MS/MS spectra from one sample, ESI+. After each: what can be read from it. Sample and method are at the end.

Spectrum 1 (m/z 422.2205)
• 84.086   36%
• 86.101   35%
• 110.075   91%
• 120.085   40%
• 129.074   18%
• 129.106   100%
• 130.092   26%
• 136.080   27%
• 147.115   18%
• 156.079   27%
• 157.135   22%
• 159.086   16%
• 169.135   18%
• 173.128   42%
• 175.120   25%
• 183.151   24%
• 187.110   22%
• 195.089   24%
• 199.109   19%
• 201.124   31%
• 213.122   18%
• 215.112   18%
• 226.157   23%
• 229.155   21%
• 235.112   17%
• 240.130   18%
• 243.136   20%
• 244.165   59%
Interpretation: Fragments with one fitting formula: 169.135 C9H17N2O+, 157.135 C8H17N2O+. It comes off at 227 s.

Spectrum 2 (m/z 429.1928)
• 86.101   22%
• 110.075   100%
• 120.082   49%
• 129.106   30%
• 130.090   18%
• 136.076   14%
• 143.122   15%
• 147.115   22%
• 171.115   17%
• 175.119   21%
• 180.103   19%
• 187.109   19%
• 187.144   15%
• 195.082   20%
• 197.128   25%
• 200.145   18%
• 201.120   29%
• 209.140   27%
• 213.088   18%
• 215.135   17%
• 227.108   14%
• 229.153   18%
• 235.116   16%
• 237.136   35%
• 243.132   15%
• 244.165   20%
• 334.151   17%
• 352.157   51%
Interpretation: Fragments with one fitting formula: 136.076 C8H10NO+. It comes off at 230 s.

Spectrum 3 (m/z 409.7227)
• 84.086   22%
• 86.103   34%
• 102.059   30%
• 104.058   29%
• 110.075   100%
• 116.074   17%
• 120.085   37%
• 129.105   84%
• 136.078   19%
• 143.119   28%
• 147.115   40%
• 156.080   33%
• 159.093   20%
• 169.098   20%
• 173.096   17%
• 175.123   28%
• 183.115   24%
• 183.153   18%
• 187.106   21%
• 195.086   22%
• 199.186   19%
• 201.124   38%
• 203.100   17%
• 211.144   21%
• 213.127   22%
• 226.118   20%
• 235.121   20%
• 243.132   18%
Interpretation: Fragments with one fitting formula: 143.119 C7H15N2O+. It comes off at 230 s.

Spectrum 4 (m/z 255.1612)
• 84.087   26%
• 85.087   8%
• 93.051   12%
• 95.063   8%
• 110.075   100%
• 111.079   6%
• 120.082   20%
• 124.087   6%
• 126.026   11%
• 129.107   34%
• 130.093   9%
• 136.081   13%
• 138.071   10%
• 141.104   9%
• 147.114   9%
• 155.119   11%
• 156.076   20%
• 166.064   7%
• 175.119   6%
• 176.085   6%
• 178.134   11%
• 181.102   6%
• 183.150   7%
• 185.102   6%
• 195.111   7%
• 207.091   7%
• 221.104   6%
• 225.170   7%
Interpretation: Fragments with one fitting formula: 124.087 C6H10N3+. It comes off at 230 s.

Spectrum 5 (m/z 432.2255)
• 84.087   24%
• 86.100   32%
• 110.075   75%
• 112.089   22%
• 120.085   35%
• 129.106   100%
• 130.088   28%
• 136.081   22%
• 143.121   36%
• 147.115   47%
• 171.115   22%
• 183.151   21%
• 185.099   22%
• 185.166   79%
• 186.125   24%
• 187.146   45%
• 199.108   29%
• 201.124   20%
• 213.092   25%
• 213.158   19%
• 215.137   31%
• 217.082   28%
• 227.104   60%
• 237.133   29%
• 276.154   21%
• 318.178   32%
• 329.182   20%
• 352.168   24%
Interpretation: No confident match or formula. It comes off at 230 s.

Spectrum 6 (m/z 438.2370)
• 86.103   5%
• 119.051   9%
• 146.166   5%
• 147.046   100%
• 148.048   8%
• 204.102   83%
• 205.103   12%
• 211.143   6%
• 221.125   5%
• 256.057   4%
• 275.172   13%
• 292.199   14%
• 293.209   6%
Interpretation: Tentative composition C25H32N3O4+. A better scan would help confirm this. Much of the strong signal is not assigned to this ion. It comes off at 241 s.

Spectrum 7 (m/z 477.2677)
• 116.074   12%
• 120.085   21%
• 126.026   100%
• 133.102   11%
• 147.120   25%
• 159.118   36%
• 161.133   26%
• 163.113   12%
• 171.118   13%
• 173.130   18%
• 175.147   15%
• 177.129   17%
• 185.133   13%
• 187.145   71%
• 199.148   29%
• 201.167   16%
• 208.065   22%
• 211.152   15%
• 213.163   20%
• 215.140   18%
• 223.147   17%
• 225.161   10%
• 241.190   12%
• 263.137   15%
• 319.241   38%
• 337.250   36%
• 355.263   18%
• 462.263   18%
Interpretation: Composition C24H37N4O6+; not identified further. A better scan would help confirm this. It comes off at 243 s.

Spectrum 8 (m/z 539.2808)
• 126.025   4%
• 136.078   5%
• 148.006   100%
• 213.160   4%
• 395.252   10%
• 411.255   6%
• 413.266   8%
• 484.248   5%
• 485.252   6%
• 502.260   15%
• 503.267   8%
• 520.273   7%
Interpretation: Likely Taurocholic acid, CC(CCC(=O)NCCS(=O)(=O)O)C1CCC2C3C(O)CC4CC(O)CCC4(C)C3CC(O)C12C or a close isomer (C26H45NO7S, [M+Na]+). Likely class: Steroids and steroid derivatives. What was isolated is the M+1 isotope of that ion. It comes off at 249 s.

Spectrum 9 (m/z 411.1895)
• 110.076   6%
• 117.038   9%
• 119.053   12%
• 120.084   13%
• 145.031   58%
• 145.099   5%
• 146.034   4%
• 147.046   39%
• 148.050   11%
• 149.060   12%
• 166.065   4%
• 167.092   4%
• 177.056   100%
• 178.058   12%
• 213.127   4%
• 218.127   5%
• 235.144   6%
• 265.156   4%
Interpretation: Tentative composition C23H27N2O5+. A better scan would help confirm this. Much of the strong signal is not assigned to this ion. It comes off at 252 s.

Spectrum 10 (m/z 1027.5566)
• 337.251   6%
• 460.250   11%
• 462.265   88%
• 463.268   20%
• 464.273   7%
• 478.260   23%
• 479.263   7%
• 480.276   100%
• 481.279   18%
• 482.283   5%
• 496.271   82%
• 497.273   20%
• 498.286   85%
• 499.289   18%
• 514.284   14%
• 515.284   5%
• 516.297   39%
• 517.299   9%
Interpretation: Tentative composition C52H87N2O14S2+. This spectrum alone may not be enough to confirm it. It comes off at 257 s.
Annotated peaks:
  337.251 C19H33N2O3+
  460.250 C29H34NO4+
  462.265 C29H36NO4+

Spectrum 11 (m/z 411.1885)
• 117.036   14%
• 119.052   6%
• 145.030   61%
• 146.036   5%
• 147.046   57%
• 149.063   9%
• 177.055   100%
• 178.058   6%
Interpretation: [M+H]+ of C23H26N2O5; best candidate, uncertain: COc1cc(C=CC(=O)NCCCCNC(=O)C=Cc2ccc(O)cc2)ccc1O. Likely class: Cinnamic acids and derivatives. A better scan would help confirm this. It comes off at 258 s.
Candidates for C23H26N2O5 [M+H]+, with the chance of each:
  0.69 COc1cc(C=CC(=O)NCCCCNC(=O)C=Cc2ccc(O)cc2)ccc1O
  0.04 Coumaroyl feruloylputrescine, COc1cc(C=CC(=O)N(CCCCN)C(=O)C=Cc2ccc(O)cc2)ccc1O
  0.27 none of these
Annotated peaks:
  145.030 C9H5O2+
  177.055 C10H9O3+

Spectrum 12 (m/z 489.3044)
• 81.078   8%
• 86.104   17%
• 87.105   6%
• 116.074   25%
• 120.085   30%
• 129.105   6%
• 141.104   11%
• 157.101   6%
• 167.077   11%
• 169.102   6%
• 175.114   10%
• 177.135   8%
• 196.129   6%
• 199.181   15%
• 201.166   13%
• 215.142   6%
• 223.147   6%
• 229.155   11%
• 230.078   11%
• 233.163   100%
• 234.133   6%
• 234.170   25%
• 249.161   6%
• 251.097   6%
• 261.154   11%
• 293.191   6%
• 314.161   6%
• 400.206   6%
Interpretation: Likely formula C26H40N4O5 ([M+H]+, ion C26H41N4O5+). It comes off at 266 s.
Candidates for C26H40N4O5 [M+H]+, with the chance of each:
  0.04 CCC(C)C(NC(=O)C(CC(C)C)NC(=O)C(N)Cc1ccccc1)C(=O)N1CCCC1C(=O)O (in silico)
  0.03 CC(C)CC(NC(=O)C(N)Cc1ccccc1)C(=O)NC(CC(C)C)C(=O)N1CCCC1C(=O)O (in silico)
  0.03 CCC(C)C(NC(=O)C(N)Cc1ccccc1)C(=O)NC(CC(C)C)C(=O)N1CCCC1C(=O)O (in silico)
  0.90 none of these
Annotated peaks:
  169.102 C13H13+
  177.135 C6H17N4O2+
  199.181 C11H23N2O+
  229.155 C11H21N2O3+
  230.078 C8H12N3O5+
  249.161 C14H21N2O2+
  293.191 C21H25O+ (loss of C5H16N4O4)

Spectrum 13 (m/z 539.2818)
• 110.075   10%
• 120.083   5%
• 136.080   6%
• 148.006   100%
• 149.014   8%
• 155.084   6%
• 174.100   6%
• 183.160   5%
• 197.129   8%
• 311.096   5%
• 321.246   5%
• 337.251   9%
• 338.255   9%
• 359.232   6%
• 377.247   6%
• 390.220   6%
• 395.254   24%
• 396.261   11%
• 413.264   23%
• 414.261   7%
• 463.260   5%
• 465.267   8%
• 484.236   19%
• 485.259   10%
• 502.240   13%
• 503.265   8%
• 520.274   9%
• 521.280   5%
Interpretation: Likely Taurocholic acid, CC(CCC(=O)NCCS(=O)(=O)O)C1CCC2C3C(O)CC4CC(O)CCC4(C)C3CC(O)C12C or a close isomer (C26H45NO7S, [M+Na]+). What was isolated is the M+1 isotope of that ion. It comes off at 267 s.

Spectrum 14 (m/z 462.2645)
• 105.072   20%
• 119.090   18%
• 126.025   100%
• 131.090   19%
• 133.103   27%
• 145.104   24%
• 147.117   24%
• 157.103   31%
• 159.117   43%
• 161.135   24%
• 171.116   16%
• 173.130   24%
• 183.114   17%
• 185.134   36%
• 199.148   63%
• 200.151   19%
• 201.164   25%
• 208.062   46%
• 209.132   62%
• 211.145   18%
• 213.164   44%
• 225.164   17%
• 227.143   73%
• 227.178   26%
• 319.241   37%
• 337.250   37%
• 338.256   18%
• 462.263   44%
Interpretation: Composition C26H40NO4S+; not identified further. Another ion of the same compound would help confirm this. It comes off at 268 s.

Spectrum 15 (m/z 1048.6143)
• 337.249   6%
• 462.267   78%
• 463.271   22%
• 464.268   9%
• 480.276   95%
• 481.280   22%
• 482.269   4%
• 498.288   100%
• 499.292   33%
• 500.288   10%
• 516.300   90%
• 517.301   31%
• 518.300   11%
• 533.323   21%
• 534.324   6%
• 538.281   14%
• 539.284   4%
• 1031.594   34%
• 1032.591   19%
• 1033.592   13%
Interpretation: Tentative composition C52H94N3O14S2+. Another ion of the same compound would help confirm this. It comes off at 272 s.
Annotated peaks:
  337.249 C19H33N2O3+
  1031.594 C52H91N2O14S2+ (loss of NH3)
  1032.591 C51H90N3O14S2+ (loss of CH4)

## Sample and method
Source: Mus musculus
Instrument: maXis 4G
Run details: material: ileum; treatment: taurocholic acid gavage; extract: methanol-water (7:3)
Title: Bile acids gavage experiment
Repository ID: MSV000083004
